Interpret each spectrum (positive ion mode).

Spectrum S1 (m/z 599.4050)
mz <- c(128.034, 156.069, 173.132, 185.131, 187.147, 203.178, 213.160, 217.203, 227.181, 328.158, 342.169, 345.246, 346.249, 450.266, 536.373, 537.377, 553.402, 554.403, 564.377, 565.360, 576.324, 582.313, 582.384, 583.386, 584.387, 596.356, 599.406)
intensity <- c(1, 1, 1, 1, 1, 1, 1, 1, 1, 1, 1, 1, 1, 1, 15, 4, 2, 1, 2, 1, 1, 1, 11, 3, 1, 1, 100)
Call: Ion formula probably C35H55N2O6+. tR 6.0 min.

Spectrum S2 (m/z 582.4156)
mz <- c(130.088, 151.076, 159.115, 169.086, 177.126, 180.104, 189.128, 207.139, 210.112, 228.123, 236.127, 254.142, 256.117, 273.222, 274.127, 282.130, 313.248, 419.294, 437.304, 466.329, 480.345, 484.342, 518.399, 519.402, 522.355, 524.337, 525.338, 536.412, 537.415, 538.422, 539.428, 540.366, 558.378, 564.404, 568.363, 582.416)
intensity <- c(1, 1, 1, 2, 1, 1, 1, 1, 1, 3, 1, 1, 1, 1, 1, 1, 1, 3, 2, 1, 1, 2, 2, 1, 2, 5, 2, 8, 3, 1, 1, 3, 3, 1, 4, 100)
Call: Mass differences fit CH2O2 to 536.412, CH2O2 + H2O to 518.399. By mass alone: 151.076 C9H11O2+. tR 6.1 min.

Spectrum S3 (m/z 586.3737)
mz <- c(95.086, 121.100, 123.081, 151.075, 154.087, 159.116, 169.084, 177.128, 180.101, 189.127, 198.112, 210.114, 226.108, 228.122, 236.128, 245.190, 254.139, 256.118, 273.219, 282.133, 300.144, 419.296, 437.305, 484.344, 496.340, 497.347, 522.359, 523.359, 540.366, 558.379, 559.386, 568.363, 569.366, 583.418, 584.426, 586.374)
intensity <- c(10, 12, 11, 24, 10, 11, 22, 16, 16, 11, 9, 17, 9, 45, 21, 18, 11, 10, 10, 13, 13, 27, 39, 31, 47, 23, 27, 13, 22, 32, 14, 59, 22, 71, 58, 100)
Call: Ion formula probably C34H52NO7+. tR 6.1 min.
Annotated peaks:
  95.086 = C7H11+
  123.081 = C8H11O+
  151.075 = C9H11O2+
  154.087 = C8H12NO2+
  159.116 = C12H15+
  177.128 = C12H17O+
  189.127 = C13H17O+
  198.112 = C10H16NO3+
  226.108 = C11H16NO4+
  236.128 = C13H18NO3+
  245.190 = C17H25O+
  254.139 = C13H20NO4+
  256.118 = C12H18NO5+
  282.133 = C14H20NO5+
  300.144 = C14H22NO6+
  419.296 = C29H39O2+
  437.305 = C29H41O3+
  484.344 = C30H46NO4+
  497.347 = C28H49O7+ loss of C6H3N
  522.359 = C33H48NO4+ loss of CH2O2 + H2O
  558.379 = C33H52NO6+ loss of CO
  568.363 = C34H50NO6+ loss of H2O
  586.374 = precursor

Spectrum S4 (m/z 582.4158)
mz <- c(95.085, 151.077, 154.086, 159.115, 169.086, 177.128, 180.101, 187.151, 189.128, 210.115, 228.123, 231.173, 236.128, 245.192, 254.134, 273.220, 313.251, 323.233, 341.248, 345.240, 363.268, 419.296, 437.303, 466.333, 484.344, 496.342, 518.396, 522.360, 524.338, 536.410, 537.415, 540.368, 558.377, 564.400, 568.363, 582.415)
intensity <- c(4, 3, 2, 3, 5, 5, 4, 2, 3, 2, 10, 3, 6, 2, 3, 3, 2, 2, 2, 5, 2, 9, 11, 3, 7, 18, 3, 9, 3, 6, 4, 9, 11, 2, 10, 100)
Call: Mass differences fit C3H6 to 540.368, CH2O2 to 536.410. By mass alone: 154.086 C8H12NO2+, 95.085 C7H11+. tR 6.1 min.

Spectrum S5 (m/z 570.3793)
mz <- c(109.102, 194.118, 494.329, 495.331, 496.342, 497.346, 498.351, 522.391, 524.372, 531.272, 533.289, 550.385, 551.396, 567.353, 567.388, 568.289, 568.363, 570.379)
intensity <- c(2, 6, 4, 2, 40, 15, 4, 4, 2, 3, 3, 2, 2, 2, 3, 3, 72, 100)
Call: Ion formula probably C34H52NO6+. tR 6.2 min.

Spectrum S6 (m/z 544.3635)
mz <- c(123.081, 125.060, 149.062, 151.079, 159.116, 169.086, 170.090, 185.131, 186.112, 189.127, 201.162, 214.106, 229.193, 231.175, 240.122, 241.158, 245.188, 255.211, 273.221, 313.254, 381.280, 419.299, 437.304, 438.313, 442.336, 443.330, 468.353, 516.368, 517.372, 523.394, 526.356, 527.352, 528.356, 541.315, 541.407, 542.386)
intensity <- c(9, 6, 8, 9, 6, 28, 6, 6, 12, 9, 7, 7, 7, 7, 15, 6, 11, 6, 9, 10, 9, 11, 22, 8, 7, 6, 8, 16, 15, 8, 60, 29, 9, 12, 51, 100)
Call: Ion formula probably C32H50NO6+. tR 6.2 min.

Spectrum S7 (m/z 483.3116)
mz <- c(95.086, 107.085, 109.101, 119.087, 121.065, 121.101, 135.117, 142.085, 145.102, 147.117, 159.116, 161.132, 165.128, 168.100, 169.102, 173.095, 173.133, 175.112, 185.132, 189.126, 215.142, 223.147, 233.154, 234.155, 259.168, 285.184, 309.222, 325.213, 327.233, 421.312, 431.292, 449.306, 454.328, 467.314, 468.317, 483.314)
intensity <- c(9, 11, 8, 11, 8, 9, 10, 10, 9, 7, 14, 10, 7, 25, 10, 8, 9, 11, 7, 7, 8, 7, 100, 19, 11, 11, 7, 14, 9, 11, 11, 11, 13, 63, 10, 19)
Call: Ion formula probably C30H43O5+. This ion alone may not settle the call. tR 6.3 min.

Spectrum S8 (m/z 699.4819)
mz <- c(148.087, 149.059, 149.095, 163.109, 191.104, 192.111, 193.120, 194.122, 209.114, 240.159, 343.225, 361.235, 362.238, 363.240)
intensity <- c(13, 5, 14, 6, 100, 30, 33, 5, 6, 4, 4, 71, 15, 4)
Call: Ion formula probably C40H68NaO8+. tR 6.3 min.
Annotated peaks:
  149.095 = C8H14NaO+
  163.109 = C9H16NaO+
  191.104 = C10H16NaO2+
  193.120 = C10H18NaO2+
  361.235 = C20H34NaO4+

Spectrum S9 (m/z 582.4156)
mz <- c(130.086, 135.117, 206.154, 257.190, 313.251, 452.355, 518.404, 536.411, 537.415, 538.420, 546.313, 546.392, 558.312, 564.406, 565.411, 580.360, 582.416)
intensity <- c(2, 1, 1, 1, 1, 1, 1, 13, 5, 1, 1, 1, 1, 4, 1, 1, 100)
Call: Ion formula probably C36H56NO5+. tR 6.4 min.
Annotated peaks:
  130.086 = C6H12NO2+
  135.117 = C10H15+
  206.154 = C13H20NO+
  257.190 = C18H25O+
  536.411 = C35H54NO3+ loss of CH2O2
  546.392 = C36H52NO3+ loss of 2 H2O
  564.406 = C36H54NO4+ loss of H2O
  582.416 = precursor

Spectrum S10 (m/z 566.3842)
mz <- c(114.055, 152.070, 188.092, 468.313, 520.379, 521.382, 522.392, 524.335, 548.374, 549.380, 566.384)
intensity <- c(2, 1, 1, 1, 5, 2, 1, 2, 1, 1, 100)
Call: Mass differences fit H2O to 548.374, CH2O2 to 520.379. By mass alone: 114.055 C5H8NO2+. tR 6.4 min.

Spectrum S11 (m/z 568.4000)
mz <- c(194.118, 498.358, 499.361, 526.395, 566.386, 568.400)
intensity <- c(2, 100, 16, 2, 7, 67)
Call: Tentative formulas, best first: C35H54NO5+ 0.78. tR 6.5 min.

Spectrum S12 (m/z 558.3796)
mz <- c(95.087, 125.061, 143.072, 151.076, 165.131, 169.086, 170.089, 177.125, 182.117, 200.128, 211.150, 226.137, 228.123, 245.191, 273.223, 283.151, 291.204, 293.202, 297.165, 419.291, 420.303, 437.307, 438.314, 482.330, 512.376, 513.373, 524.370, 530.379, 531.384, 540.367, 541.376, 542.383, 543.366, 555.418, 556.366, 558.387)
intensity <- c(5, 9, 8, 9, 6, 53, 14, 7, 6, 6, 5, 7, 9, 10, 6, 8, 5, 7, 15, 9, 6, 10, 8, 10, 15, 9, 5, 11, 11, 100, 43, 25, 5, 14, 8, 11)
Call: Ion formula probably C33H52NO6+. tR 6.6 min.
Annotated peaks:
  151.076 = C9H11O2+
  169.086 = C9H13O3+
  182.117 = C10H16NO2+
  200.128 = C10H18NO3+
  228.123 = C11H18NO4+
  297.165 = C23H21+
  437.307 = C29H41O3+
  512.376 = C32H50NO4+ loss of CH2O2
  540.367 = C33H50NO5+ loss of H2O
  541.376 = C33H51NO5+•

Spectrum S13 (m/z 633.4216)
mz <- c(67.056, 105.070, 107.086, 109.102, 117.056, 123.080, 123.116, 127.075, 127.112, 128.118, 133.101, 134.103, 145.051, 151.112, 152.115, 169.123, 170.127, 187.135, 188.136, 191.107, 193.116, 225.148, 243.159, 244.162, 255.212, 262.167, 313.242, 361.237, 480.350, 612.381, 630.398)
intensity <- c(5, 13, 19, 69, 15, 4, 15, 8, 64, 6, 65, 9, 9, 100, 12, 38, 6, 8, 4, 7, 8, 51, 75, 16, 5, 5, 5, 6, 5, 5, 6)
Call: By mass alone: 169.123 C10H17O2+, 151.112 C10H15O+, 145.051 C7H5N4+, 133.101 C10H13+, 127.112 C8H15O+, 127.075 C7H11O2+, 109.102 C8H13+, 107.086 C8H11+, 105.070 C8H9+. tR 6.6 min.

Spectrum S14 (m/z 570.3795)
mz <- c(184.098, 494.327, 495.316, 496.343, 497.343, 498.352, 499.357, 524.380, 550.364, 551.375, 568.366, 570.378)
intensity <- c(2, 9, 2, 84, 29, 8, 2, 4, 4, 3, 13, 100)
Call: Ion formula probably C34H52NO6+. tR 6.7 min.
Annotated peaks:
  494.327 = C31H44NO4+ loss of C3H8O2
  496.343 = C31H46NO4+ loss of C3H6O2
  570.378 = precursor

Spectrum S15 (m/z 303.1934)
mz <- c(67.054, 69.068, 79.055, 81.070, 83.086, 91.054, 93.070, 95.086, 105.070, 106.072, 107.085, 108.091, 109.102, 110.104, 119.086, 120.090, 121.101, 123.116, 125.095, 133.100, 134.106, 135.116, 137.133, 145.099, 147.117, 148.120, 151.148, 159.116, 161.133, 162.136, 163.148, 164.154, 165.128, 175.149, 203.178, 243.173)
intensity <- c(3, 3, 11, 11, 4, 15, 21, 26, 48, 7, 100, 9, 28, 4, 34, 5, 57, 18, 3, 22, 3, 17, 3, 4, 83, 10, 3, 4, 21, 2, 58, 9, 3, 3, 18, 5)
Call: Ion formula probably C17H28NaO3+. tR 6.7 min.
Annotated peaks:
  79.055 = C6H7+
  81.070 = C6H9+
  83.086 = C6H11+
  91.054 = C7H7+
  93.070 = C7H9+
  95.086 = C7H11+
  105.070 = C8H9+
  107.085 = C8H11+
  109.102 = C8H13+
  119.086 = C9H11+
  121.101 = C9H13+
  123.116 = C9H15+
  135.116 = C10H15+
  147.117 = C11H15+
  161.133 = C12H17+
  163.148 = C12H19+
  243.173 = C15H24NaO+ loss of C2H4O2

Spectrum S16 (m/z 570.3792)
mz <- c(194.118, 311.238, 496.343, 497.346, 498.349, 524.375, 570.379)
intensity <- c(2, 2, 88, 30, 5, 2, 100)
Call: Ion formula probably C34H52NO6+. tR 6.8 min.
Annotated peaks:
  496.343 = C31H46NO4+ loss of C3H6O2
  570.379 = precursor

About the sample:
Organism or sample type: Acinonyx jubatus
Mass spectrometer: maXis
Project: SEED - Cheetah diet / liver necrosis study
Keywords: cheetah, liver, diet, food, fecal
